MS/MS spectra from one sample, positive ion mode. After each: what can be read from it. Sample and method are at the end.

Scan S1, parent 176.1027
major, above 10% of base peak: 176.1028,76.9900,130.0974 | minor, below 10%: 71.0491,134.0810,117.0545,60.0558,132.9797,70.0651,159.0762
Composition C6H14N3O3+; not identified further. tR 2.5 min.
Peak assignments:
- 70.0651 = C4H8N+
- 71.0491 = C4H7O+
- 117.0545 = C5H9O3+
- 130.0974 = C5H12N3O+
- 134.0810 = C5H12NO3+
- 159.0762 = C6H11N2O3+
- 176.1028 = precursor

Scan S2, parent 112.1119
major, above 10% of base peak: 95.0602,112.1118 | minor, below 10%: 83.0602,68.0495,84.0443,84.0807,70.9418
Composition C7H14N+; not identified further. Some main peaks are unassigned, so the spectrum may be mixed. tR 2.5 min.

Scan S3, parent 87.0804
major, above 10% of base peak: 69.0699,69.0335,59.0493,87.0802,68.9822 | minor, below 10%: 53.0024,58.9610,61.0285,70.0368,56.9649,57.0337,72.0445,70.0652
Likely formula C5H10O ([M+H]+, ion C5H11O+). Likely class: Organooxygen compounds. A better scan would help confirm this. tR 2.5 min.
Ranked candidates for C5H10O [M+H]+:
- Cyclopentanol, OC1CCCC1: 0.31
- 2-methyl-3-buten-2-ol, C=CC(C)(C)O: 0.05
- something else: 0.64
Peak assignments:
- 57.0337 = C3H5O+
- 59.0493 = C3H7O+
- 69.0699 = C5H9+
- 87.0802 = precursor

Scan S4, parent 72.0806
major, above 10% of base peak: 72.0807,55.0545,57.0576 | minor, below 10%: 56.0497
Composition C4H10N+; not identified further. May be an in-source fragment. tR 2.5 min.
Peak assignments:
- 55.0545 = C4H7+
- 56.0497 = C3H6N+
- 72.0807 = precursor

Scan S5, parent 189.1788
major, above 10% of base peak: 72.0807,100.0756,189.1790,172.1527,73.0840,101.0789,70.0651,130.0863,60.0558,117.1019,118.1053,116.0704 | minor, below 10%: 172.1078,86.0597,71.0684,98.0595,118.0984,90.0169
Tentatively N1-Acetylspermidine, CC(=O)NCCCNCCCCN (C9H21N3O, [M+H]+). Likely class: Carboximidic acids and derivatives. What was isolated is the M+1 isotope of that ion. tR 2.5 min.

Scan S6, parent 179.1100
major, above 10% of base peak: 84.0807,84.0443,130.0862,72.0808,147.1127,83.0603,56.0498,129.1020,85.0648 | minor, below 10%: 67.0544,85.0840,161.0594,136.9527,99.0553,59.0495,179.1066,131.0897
No formula scored well. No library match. tR 2.5 min.

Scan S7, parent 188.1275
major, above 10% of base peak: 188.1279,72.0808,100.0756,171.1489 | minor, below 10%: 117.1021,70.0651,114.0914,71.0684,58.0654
Likely formula C9H17NO3 ([M+H]+, ion C9H18NO3+). tR 2.5 min.
Peak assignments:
- 70.0651 = C4H8N+
- 72.0808 = C4H10N+
- 100.0756 = C5H10NO+
- 114.0914 = C6H12NO+
- 188.1279 = precursor

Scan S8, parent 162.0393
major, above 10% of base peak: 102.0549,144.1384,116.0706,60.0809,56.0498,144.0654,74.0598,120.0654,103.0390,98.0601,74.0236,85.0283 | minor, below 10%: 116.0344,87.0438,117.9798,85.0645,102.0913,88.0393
By mass alone: 116.0344 C4H6NO3+, 103.0390 C4H7O3+, 102.0549 C4H8NO2+, 88.0393 C3H6NO2+, 87.0438 C4H7O2+, 85.0283 C4H5O2+, 74.0598 C3H8NO+, 74.0236 C2H4NO2+, 56.0498 C3H6N+. No formula scored well. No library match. tR 2.5 min.

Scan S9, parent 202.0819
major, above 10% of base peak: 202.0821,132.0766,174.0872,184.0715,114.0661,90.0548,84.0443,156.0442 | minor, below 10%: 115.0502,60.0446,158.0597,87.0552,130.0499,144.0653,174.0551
Neutral losses: H2O to 184.0715, CO to 174.0872. By mass alone: 174.0872 C6H12N3O3+, 144.0653 C6H10NO3+, 130.0499 C5H8NO3+, 115.0502 C4H7N2O2+, 114.0661 C4H8N3O+, 90.0548 C3H8NO2+, 87.0552 C3H7N2O+, 84.0443 C4H6NO+, 60.0446 C2H6NO+. No formula scored well. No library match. tR 2.5 min.

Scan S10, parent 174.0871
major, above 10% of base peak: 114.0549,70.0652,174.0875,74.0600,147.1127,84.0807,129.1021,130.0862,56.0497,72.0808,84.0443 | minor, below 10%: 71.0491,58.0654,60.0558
Likely formula C6H11N3O3 ([M+H]+, ion C6H12N3O3+). tR 2.5 min.
Ranked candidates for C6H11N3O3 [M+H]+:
- 2-oxoarginine, N=C(N)NCCCC(=O)C(=O)O: 0.11
- 5-(hydrazinylmethylideneamino)-2-oxopentanoic acid, NN=CNCCCC(=O)C(=O)O: 0.07
- something else: 0.82
Peak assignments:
- 56.0497 = C3H6N+
- 58.0654 = C3H8N+
- 70.0652 = C4H8N+
- 71.0491 = C4H7O+
- 72.0808 = C4H10N+
- 74.0600 = C3H8NO+
- 84.0443 = C4H6NO+
- 84.0807 = C5H10N+
- 114.0549 = C5H8NO2+
- 174.0875 = precursor

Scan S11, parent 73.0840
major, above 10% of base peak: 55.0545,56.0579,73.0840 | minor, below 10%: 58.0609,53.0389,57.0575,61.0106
Composition C4H10N+; not identified further. What was isolated is the M+1 isotope of that ion. tR 2.6 min.

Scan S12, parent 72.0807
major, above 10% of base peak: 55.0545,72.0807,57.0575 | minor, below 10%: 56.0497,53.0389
Composition C4H10N+; not identified further. May be an in-source fragment. tR 2.6 min.
Peak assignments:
- 55.0545 = C4H7+
- 56.0497 = C3H6N+
- 72.0807 = precursor

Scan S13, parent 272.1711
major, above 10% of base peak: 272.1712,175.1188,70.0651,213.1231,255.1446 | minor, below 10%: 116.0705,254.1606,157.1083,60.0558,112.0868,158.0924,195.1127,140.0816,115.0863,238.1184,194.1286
Tentatively Prolylarginine, N=C(N)NCCCC(NC(=O)C1CCCN1)C(=O)O or a related isomer (C11H21N5O3, [M+H]+). Likely class: Carboxylic acids and derivatives. tR 2.6 min.
Ranked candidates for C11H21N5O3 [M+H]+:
- Prolylarginine, N=C(N)NCCCC(NC(=O)C1CCCN1)C(=O)O: 0.51
- something else: 0.49
Peak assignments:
- 70.0651 = C4H8N+
- 112.0868 = C5H10N3+
- 115.0863 = C5H11N2O+
- 116.0705 = C5H10NO2+
- 140.0816 = C6H10N3O+
- 157.1083 = C6H13N4O+
- 158.0924 = C6H12N3O2+
- 175.1188 = C6H15N4O2+
- 194.1286 = C10H16N3O+
- 195.1127 = C10H15N2O2+
- 213.1231 = C10H17N2O3+
- 254.1606 = C11H20N5O2+
- 255.1446 = C11H19N4O3+
- 272.1712 = precursor

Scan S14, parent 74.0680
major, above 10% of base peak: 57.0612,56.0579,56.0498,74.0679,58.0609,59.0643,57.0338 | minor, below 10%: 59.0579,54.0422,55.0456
Composition C4H9O+; not identified further. What was isolated is the M+1 isotope of that ion. tR 2.6 min.

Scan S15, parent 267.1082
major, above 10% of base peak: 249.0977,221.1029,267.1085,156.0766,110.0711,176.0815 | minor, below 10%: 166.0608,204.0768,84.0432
Tentatively O=C1CCC(C(=O)NC(Cc2cnc[nH]2)C(=O)O)N1 or a related isomer (C11H14N4O4, [M+H]+). Likely class: Carboxylic acids and derivatives. tR 2.6 min.
Ranked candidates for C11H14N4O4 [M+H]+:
- O=C1CCC(C(=O)NC(Cc2cnc[nH]2)C(=O)O)N1: 0.59
- something else: 0.41
Peak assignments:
- 110.0711 = C5H8N3+
- 156.0766 = C6H10N3O2+
- 166.0608 = C7H8N3O2+
- 176.0815 = C9H10N3O+
- 204.0768 = C10H10N3O2+
- 221.1029 = C10H13N4O2+
- 249.0977 = C11H13N4O3+
- 267.1085 = precursor

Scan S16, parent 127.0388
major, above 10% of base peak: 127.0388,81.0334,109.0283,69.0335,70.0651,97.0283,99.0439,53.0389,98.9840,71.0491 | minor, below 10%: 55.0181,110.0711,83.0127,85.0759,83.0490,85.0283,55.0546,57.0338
Neutral losses: H2O to 109.0283, CO to 99.0439, CH2O to 97.0283, CH2O2 to 81.0334. By mass alone: 109.0283 C6H5O2+, 99.0439 C5H7O2+, 97.0283 C5H5O2+, 85.0283 C4H5O2+, 83.0490 C5H7O+, 83.0127 C4H3O2+, 81.0334 C5H5O+, 71.0491 C4H7O+, 69.0335 C4H5O+, 57.0338 C3H5O+, 55.0546 C4H7+, 55.0181 C3H3O+, 53.0389 C4H5+. No formula scored well. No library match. tR 2.7 min.

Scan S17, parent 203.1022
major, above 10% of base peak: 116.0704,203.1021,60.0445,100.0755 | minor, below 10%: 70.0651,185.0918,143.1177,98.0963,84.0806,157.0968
Tentatively Ser-Pro, NC(CO)C(=O)N1CCCC1C(=O)O or a related isomer (C8H14N2O4, [M+H]+). Likely class: Carboxylic acids and derivatives. tR 2.7 min.
Ranked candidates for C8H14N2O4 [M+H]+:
- Ser-Pro, NC(CO)C(=O)N1CCCC1C(=O)O: 0.69
- something else: 0.31
Peak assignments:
- 60.0445 = C2H6NO+
- 70.0651 = C4H8N+
- 100.0755 = C5H10NO+
- 116.0704 = C5H10NO2+
- 185.0918 = C8H13N2O3+
- 203.1021 = precursor

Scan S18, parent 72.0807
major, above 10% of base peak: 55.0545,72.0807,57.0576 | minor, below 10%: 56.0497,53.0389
Composition C4H10N+; not identified further. May be an in-source fragment. tR 2.7 min.
Peak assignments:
- 55.0545 = C4H7+
- 56.0497 = C3H6N+
- 72.0807 = precursor

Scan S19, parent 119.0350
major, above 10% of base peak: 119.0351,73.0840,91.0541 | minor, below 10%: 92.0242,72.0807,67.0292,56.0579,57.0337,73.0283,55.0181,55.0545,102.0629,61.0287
Composition C5H3N4+; not identified further. Another ion of the same compound would help confirm this. tR 2.7 min.

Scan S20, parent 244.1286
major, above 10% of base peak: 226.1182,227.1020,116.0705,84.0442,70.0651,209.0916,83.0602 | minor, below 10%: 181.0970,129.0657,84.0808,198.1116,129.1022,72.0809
Tentatively glutaminylproline, NC(=O)CCC(N)C(=O)N1CCCC1C(=O)O or a related isomer (C10H17N3O4, [M+H]+). Likely class: Carboxylic acids and derivatives. tR 2.7 min.
Ranked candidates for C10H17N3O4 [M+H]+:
- glutaminylproline, NC(=O)CCC(N)C(=O)N1CCCC1C(=O)O: 0.61
- something else: 0.39
Peak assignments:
- 70.0651 = C4H8N+
- 83.0602 = C4H7N2+
- 84.0442 = C4H6NO+
- 84.0808 = C5H10N+
- 116.0705 = C5H10NO2+
- 129.0657 = C5H9N2O2+
- 181.0970 = C9H13N2O2+
- 209.0916 = C10H13N2O3+
- 226.1182 = C10H16N3O3+
- 227.1020 = C10H15N2O4+

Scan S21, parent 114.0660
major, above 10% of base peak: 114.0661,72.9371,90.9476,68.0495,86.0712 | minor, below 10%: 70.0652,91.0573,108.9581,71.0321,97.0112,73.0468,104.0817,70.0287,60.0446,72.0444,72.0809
Composition C4H8N3O+; not identified further. A better scan would help confirm this. tR 2.7 min.

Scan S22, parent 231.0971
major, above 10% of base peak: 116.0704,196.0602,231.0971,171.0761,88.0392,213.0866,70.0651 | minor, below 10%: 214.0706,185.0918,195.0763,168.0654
[M+H]+ of C9H14N2O5; probably Aspartyl-proline, NC(CC(=O)O)C(=O)N1CCCC1C(=O)O or a near isomer. Likely class: Carboxylic acids and derivatives. tR 2.8 min.
Ranked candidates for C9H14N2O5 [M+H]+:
- Aspartyl-proline, NC(CC(=O)O)C(=O)N1CCCC1C(=O)O: 0.71
- something else: 0.29
Peak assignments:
- 70.0651 = C4H8N+
- 88.0392 = C3H6NO2+
- 116.0704 = C5H10NO2+
- 171.0761 = C7H11N2O3+
- 185.0918 = C8H13N2O3+
- 195.0763 = C9H11N2O3+
- 196.0602 = C9H10NO4+
- 213.0866 = C9H13N2O4+
- 214.0706 = C9H12NO5+
- 231.0971 = precursor

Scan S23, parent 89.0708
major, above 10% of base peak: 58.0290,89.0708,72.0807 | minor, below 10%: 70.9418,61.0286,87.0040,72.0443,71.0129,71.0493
Likely 1,3-Dimethylurea, CNC(=O)NC (C3H8N2O, [M+H]+). tR 2.8 min.
Ranked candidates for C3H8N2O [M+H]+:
- 1,3-Dimethylurea, CNC(=O)NC: 0.77
- something else: 0.23
Peak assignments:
- 58.0290 = C2H4NO+
- 89.0708 = precursor

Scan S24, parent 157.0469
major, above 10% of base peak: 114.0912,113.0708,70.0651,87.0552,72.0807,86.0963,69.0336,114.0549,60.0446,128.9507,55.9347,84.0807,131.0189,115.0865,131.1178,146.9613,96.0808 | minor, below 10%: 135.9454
By mass alone: 87.0552 C3H7N2O+. No formula scored well. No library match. tR 2.8 min.

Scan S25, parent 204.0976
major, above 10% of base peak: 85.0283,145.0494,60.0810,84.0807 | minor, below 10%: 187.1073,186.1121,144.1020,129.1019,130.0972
Ion formula probably C7H14N3O4+. Another ion of the same compound would help confirm this. tR 2.8 min.
Peak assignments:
- 60.0810 = C3H10N+
- 84.0807 = C5H10N+
- 85.0283 = C4H5O2+
- 145.0494 = C6H9O4+

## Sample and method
Organism: Homo sapiens
Preparation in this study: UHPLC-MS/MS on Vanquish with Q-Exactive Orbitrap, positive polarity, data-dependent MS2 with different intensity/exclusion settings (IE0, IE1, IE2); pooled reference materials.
Sample: material: vaginal fluid; method: LC-MS/MS positive, data-dependent MS2 setting IE2
Data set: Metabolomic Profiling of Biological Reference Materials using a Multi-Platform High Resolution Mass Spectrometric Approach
